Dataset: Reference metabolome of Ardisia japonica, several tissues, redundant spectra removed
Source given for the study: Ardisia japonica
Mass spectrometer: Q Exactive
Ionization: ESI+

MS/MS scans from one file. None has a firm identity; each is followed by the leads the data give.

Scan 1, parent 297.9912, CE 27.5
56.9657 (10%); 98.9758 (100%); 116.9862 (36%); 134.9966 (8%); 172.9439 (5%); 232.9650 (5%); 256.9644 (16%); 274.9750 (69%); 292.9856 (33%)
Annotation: Reads as inorganic or metal-containing ion.

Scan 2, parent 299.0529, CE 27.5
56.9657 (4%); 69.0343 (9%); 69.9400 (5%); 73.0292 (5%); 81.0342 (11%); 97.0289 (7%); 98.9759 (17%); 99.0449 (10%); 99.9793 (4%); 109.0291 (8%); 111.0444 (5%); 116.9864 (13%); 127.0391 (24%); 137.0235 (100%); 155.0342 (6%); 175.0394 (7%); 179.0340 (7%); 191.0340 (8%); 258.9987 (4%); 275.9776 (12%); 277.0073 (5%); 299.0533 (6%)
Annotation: Fragments with one fitting formula: 155.0342 C7H7O4+, 127.0391 C6H7O3+, 97.0289 C5H5O2+.

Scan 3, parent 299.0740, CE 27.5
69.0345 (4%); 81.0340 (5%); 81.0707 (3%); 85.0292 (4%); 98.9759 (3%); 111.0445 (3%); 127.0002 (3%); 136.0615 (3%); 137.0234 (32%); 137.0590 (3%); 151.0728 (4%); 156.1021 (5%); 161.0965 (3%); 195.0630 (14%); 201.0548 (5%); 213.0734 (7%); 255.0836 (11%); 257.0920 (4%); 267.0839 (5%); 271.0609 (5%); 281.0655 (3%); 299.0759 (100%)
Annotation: Mass differences fit CO2 to 255.0836, C3H2O3 to 213.0734. Fragments with one fitting formula: 136.0615 C5H6N5+, 111.0445 C6H7O2+, 81.0340 C5H5O+.

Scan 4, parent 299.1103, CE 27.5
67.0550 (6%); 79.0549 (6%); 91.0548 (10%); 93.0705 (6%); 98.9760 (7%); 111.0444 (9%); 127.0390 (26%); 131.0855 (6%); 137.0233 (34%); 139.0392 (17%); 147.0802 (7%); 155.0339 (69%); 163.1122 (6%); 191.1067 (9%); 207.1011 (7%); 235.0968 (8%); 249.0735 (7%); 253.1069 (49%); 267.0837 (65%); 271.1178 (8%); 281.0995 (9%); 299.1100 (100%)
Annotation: Best ion formula, uncertain: C12H20NaO7+.
Peak formulas, by exact mass: 67.0550 C5H7+; 79.0549 C6H7+; 91.0548 C7H7+; 93.0705 C7H9+; 111.0444 C6H7O2+ (C6H13NaO5 lost); 127.0390 C6H7O3+ (C6H13NaO4 lost); 131.0855 C10H11+ (C2H9NaO7 lost); 137.0233 C7H5O3+ (C5H15NaO4 lost); 139.0392 C7H7O3+ (C5H13NaO4 lost); 147.0802 C10H11O+ (C2H9NaO6 lost); 155.0339 C7H7O4+ (C5H13NaO3 lost); 163.1122 C11H15O+ (CH5NaO6 lost); 207.1011 C12H15O3+ (H5NaO4 lost); 267.0837 C11H16NaO6+ (CH4O lost); 281.0995 C12H18NaO6+ (H2O lost); 299.1100 C12H20NaO7+ (precursor)

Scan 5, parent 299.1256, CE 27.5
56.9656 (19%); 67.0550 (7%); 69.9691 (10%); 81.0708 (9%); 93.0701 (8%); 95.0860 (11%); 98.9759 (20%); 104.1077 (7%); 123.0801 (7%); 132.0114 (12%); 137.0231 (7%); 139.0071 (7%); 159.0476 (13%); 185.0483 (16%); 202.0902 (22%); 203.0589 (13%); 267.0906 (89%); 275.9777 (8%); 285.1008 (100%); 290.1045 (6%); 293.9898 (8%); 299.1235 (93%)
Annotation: Fragments with one fitting formula: 137.0231 C7H5O3+, 123.0801 C8H11O+, 95.0860 C7H11+, 93.0701 C7H9+.

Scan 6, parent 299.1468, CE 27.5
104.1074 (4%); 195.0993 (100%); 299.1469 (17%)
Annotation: C13H24NaO6+; most likely C13H24O6 as [M+Na]+. No structure assigned.
Peak formulas, by exact mass: 195.0993 C9H16NaO3+ (C4H8O3 lost); 299.1469 C13H24NaO6+ (precursor)

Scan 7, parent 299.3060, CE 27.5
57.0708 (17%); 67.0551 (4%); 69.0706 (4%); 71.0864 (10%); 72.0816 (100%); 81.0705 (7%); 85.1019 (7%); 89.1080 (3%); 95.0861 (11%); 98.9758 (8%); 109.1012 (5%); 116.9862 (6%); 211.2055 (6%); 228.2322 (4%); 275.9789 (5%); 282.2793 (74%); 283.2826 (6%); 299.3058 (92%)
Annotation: C18H39N2O+; most likely C18H38N2O as [M+H]+. No structure assigned.
Candidates for C18H38N2O [M+H]+, with the chance of each: N-(4-aminobutyl)tetradecanamide, CCCCCCCCCCCCCC(=O)NCCCCN, p=30%; other, p=70%
Peak formulas, by exact mass: 57.0708 C4H9+; 71.0864 C5H11+; 72.0816 C4H10N+; 81.0705 C6H9+; 85.1019 C6H13+; 95.0861 C7H11+; 109.1012 C8H13+ (C10H26N2O lost); 211.2055 C14H27O+ (C4H12N2 lost); 228.2322 C14H30NO+ (C4H9N lost); 282.2793 C18H36NO+ (NH3 lost); 299.3058 C18H39N2O+ (precursor)

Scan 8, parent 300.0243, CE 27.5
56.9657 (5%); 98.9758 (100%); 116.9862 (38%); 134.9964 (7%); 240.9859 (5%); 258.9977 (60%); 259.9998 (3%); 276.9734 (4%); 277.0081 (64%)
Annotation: Probably not a sample metabolite as such: calcium adduct ion, CaC6H14NO10+.

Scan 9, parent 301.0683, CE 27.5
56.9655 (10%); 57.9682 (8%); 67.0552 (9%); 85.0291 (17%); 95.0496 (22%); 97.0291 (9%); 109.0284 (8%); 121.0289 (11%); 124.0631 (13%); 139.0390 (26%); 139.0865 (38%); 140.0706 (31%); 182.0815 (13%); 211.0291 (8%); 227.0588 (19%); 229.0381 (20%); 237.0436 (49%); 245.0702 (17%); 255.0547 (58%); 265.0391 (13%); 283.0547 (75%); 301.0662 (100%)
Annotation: Fragments with one fitting formula: 140.0706 C7H10NO2+, 139.0865 C7H11N2O+, 139.0390 C7H7O3+, 109.0284 C6H5O2+, 95.0496 C6H7O+.

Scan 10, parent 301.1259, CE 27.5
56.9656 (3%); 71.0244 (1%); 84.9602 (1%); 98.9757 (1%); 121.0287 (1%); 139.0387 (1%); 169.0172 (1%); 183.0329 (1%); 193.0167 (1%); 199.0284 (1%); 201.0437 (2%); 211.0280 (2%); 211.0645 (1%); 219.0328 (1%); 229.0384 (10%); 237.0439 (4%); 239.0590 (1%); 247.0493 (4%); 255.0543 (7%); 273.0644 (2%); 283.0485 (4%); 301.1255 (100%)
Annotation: Fragments with one fitting formula: 139.0387 C7H7O3+, 71.0244 C2H3N2O+.

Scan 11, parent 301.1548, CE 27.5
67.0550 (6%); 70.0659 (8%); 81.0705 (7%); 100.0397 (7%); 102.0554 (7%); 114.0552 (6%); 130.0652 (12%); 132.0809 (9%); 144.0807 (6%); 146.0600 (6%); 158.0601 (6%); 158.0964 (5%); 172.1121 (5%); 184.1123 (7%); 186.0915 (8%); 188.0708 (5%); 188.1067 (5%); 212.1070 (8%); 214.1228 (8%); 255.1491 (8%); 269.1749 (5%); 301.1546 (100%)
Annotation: C17H21N2O3+; most likely C17H20N2O3 as [M+H]+. No structure assigned.
Peak formulas, by exact mass: 67.0550 C5H7+; 70.0659 C4H8N+; 81.0705 C6H9+; 100.0397 C4H6NO2+; 102.0554 C4H8NO2+ (C13H13NO lost); 114.0552 C5H8NO2+ (C12H13NO lost); 130.0652 C9H8N+ (C8H13NO3 lost); 132.0809 C9H10N+ (C8H11NO3 lost); 144.0807 C10H10N+ (C7H11NO3 lost); 146.0600 C9H8NO+ (C8H13NO2 lost); 158.0601 C10H8NO+ (C7H13NO2 lost); 158.0964 C11H12N+ (C6H9NO3 lost); 172.1121 C12H14N+ (C5H7NO3 lost); 184.1123 C13H14N+ (C4H7NO3 lost); 186.0915 C12H12NO+ (C5H9NO2 lost); 188.0708 C11H10NO2+ (C6H11NO lost); 188.1067 C12H14NO+ (C5H7NO2 lost); 212.1070 C14H14NO+ (C3H7NO2 lost); 214.1228 C14H16NO+ (C3H5NO2 lost); 255.1491 C16H19N2O+ (CH2O2 lost); 301.1546 C17H21N2O3+ (precursor)

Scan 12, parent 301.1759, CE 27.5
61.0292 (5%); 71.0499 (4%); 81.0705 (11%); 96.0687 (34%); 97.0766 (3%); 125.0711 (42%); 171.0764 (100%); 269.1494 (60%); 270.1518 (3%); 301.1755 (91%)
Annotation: Mass differences fit CH4O to 269.1494. Ranked ion formulas (unconfirmed): C14H25N2O5+ 0.56. Top candidate: [M+H]+ of C14H24N2O5. Under C14H25N2O5+: peaks explained: 269.1494 C13H21N2O4+, 171.0764 C7H11N2O3+, 125.0711 C6H9N2O+, 81.0705 C6H9+, 71.0499 C4H7O+, 61.0292 C2H5O2+.

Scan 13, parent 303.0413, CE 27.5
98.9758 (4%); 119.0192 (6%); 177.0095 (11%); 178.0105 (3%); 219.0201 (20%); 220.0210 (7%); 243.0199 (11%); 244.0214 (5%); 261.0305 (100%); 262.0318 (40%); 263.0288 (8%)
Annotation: Mass differences fit C2H2O to 261.0305, C2H4O2 to 243.0199.

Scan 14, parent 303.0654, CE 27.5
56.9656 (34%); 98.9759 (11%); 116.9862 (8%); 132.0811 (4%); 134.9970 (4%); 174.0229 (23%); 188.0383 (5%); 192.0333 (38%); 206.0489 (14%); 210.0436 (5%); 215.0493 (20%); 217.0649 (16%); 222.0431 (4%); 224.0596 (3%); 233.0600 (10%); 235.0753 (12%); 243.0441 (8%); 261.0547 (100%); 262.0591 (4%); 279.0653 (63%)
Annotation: Probably not a sample metabolite as such: calcium adduct ion, CaC13H15N2O4+.

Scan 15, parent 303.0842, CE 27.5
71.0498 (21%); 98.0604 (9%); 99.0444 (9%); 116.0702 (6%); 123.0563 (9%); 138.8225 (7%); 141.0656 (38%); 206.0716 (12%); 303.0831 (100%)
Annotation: Fragments with one fitting formula: 141.0656 C6H9N2O2+, 116.0702 C5H10NO2+, 99.0444 C5H7O2+, 98.0604 C5H8NO+.

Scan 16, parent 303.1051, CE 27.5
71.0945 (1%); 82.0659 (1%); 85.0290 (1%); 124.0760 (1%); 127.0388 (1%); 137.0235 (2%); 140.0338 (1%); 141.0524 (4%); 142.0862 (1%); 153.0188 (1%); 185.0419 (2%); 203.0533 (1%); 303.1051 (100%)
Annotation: C11H20NaO8+; most likely C11H20O8 as [M+Na]+. No structure assigned.
Peak formulas, by exact mass: 85.0290 C4H5O2+; 127.0388 C6H7O3+ (C5H13NaO5 lost); 137.0235 C7H5O3+ (C4H15NaO5 lost); 141.0524 C5H10NaO3+ (C6H10O5 lost); 153.0188 C7H5O4+ (C4H15NaO4 lost); 185.0419 C6H10NaO5+ (C5H10O3 lost); 203.0533 C6H12NaO6+ (C5H8O2 lost); 303.1051 C11H20NaO8+ (precursor)

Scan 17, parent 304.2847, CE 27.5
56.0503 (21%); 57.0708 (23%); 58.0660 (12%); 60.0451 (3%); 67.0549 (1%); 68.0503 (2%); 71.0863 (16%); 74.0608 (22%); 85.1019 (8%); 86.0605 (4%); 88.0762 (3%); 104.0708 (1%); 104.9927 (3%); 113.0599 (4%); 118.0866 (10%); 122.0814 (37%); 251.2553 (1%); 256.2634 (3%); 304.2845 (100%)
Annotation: Tentatively N,N-bis(2-hydroxyethyl)tridecan-1-amine oxide, CCCCCCCCCCCCC[N+]([O-])(CCO)CCO or a related isomer (C17H37NO3, [M+H]+).
Candidates for C17H37NO3 [M+H]+, with the chance of each: N,N-bis(2-hydroxyethyl)tridecan-1-amine oxide, CCCCCCCCCCCCC[N+]([O-])(CCO)CCO, p=51%; CCCCCCCCCCCC(C)[N+]([O-])(CCO)CCO (in silico), p=3%; other, p=46%
Peak formulas, by exact mass: 56.0503 C3H6N+; 57.0708 C4H9+; 58.0660 C3H8N+; 60.0451 C2H6NO+; 68.0503 C4H6N+; 71.0863 C5H11+; 74.0608 C3H8NO+; 85.1019 C6H13+; 86.0605 C4H8NO+; 88.0762 C4H10NO+; 104.0708 C4H10NO2+; 113.0599 C6H9O2+ (C11H29NO lost); 118.0866 C5H12NO2+ (C12H26O lost); 122.0814 C4H12NO3+ (C13H26 lost); 256.2634 C16H34NO+ (CH4O2 lost); 304.2845 C17H38NO3+ (precursor)

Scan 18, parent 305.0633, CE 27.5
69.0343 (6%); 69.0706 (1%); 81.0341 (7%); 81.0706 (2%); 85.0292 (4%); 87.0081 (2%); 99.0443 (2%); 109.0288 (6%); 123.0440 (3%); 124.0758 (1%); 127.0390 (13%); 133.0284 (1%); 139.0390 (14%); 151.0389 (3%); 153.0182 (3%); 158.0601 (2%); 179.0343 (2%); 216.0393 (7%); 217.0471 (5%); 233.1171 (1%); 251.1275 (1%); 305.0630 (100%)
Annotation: Ranked ion formulas (unconfirmed): C13H14NaO7+ 0.60. Top candidate: [M+Na]+ of C13H14O7. Under C13H14NaO7+: fragments: 217.0471 C10H10NaO4+, 179.0343 C9H7O4+, 153.0182 C7H5O4+, 151.0389 C8H7O3+, 139.0390 C7H7O3+, 133.0284 C8H5O2+, 127.0390 C6H7O3+, 123.0440 C7H7O2+, 109.0288 C6H5O2+, 99.0443 C5H7O2+, 87.0081 C3H3O3+, 85.0292 C4H5O2+, 81.0706 C6H9+, 81.0341 C5H5O+, 69.0706 C5H9+, 69.0343 C4H5O+.

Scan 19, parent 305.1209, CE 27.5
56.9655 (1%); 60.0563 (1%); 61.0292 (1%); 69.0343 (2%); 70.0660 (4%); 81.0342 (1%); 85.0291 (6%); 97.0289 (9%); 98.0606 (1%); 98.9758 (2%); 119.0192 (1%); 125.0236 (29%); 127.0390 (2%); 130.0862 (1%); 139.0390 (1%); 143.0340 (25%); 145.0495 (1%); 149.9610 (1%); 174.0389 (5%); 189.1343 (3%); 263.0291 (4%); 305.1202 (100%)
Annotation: Fragments with one fitting formula: 127.0390 C6H7O3+, 125.0236 C6H5O3+, 97.0289 C5H5O2+.

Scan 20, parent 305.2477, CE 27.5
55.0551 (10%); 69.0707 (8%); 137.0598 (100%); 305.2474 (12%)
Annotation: C20H33O2+; most likely C20H32O2 as [M+H]+. No structure assigned.
Peak formulas, by exact mass: 55.0551 C4H7+; 69.0707 C5H9+; 137.0598 C8H9O2+ (C12H24 lost); 305.2474 C20H33O2+ (precursor)

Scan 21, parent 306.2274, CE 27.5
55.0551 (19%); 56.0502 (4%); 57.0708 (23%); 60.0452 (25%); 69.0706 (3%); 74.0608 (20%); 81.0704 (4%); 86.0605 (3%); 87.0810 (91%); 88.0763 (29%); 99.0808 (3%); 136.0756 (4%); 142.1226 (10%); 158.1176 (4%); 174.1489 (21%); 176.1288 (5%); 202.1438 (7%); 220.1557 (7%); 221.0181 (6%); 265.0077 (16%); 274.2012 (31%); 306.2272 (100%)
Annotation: C15H32NO5+; most likely C15H31NO5 as [M+H]+. No structure assigned.
Peak formulas, by exact mass: 55.0551 C4H7+; 57.0708 C4H9+; 60.0452 C2H6NO+; 74.0608 C3H8NO+; 81.0704 C6H9+; 87.0810 C5H11O+; 88.0763 C4H10NO+; 136.0756 C8H10NO+ (C7H22O4 lost); 142.1226 C8H16NO+ (C7H16O4 lost); 174.1489 C9H20NO2+ (C6H12O3 lost); 176.1288 C8H18NO3+ (C7H14O2 lost); 202.1438 C10H20NO3+ (C5H12O2 lost); 274.2012 C14H28NO4+ (CH4O lost); 306.2272 C15H32NO5+ (precursor)

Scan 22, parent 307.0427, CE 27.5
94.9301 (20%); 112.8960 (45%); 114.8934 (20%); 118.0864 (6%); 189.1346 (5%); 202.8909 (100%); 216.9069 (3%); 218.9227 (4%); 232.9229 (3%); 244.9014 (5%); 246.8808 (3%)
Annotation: Reads as inorganic or metal-containing ion.
